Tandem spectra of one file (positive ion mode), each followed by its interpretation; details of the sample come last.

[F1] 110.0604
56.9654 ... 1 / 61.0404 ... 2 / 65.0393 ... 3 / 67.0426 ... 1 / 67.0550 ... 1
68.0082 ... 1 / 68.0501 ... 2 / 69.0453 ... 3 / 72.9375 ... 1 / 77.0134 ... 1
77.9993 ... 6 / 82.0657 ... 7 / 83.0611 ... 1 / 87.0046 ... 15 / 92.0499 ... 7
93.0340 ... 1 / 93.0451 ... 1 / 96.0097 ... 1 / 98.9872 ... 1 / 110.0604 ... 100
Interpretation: Ion formula probably C6H8NO+. tR 196 s.

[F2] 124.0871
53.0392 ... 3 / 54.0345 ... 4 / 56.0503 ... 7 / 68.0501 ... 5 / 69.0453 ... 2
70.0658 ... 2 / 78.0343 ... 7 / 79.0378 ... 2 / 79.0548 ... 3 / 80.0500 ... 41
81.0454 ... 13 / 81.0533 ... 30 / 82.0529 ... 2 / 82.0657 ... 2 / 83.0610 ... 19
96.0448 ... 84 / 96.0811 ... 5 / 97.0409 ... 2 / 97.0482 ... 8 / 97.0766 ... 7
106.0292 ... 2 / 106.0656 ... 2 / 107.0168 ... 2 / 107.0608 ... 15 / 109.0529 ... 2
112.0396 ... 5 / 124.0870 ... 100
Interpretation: Ion C6H10N3+, likely [M+H]+ of C6H9N3; structure open. tR 199 s.

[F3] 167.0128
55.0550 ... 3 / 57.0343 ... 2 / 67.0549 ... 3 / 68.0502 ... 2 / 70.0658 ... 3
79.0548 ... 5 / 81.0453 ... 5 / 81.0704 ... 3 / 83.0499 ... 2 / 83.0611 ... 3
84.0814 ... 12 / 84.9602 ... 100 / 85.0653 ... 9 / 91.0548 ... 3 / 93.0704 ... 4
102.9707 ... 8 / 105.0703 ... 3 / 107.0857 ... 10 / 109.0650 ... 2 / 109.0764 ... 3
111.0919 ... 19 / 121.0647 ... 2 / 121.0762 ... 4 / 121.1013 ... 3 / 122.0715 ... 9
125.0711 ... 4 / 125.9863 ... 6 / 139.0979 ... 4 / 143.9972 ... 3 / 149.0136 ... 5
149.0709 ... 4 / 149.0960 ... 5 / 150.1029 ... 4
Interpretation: Likely inorganic or metal-containing ion. This scan alone may not settle the call. tR 200 s.

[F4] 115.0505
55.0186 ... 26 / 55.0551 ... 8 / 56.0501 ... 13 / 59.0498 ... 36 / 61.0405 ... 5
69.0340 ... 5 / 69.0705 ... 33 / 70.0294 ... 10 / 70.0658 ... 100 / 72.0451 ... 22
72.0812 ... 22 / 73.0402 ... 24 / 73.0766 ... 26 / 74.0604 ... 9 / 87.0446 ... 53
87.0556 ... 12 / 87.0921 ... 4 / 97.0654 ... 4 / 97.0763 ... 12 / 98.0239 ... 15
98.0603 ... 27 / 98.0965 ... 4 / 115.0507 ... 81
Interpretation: Ion C4H7N2O2+, likely [M+H]+ of C4H6N2O2; structure open. tR 200 s.

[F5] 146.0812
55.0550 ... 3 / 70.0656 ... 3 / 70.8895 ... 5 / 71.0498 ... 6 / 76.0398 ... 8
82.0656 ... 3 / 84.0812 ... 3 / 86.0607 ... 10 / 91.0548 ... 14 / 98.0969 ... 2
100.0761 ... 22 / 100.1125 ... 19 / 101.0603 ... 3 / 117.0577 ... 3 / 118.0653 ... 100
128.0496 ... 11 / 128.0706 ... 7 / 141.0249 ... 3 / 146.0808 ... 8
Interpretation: Ion C6H12NO3+, likely [M+H]+ of C6H11NO3; structure open. tR 203 s.

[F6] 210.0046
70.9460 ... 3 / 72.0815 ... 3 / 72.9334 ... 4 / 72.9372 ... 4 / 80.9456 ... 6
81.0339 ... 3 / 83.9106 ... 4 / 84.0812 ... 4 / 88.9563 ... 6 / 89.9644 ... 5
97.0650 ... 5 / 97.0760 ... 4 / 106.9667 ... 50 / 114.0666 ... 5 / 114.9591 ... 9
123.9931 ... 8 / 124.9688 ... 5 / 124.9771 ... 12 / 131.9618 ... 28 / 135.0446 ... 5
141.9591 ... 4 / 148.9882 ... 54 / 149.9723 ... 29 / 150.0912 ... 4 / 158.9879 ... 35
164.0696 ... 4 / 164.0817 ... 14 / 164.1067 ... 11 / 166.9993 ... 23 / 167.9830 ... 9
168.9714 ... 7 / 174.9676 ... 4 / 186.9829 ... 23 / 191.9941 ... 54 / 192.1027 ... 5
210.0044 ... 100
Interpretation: Likely inorganic or metal-containing ion. tR 203 s.

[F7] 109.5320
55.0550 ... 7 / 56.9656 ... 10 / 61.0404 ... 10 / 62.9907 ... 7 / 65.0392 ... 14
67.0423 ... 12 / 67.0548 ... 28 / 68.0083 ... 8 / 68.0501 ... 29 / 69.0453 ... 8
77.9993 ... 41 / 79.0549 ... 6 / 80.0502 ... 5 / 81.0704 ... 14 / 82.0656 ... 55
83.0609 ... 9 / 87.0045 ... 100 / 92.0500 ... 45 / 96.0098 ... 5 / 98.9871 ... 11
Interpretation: Formula: undetermined. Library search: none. tR 204 s.

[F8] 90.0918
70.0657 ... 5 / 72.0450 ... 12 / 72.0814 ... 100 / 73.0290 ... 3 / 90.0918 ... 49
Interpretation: [M+H]+ of C4H11NO; a weak lead is Dimethylethanolamine, CN(C)CCO or something close to it. Likely class: Organonitrogen compounds. tR 205 s.
Possible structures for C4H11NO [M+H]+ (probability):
- Dimethylethanolamine, CN(C)CCO: 0.45
- not listed: 0.55
Assigned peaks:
- m/z 72.0814 C4H10N+ (loss of H2O)
- m/z 90.0918 C4H12NO+ (precursor)

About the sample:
MS platform: Q Exactive Plus
Preparation in this study: Compound spotted (50 uL, 10 uM), swabbed, extracted immediately in 50% ethanol; LC-MS on Q Exactive Plus, positive mode.
Study design: Swab extracts in 50% ethanol were compared with standards, blanks and pooled QC runs.
Run details: material: carnitine standard; run type: standard; method: positive mode, Q Exactive Plus
Project: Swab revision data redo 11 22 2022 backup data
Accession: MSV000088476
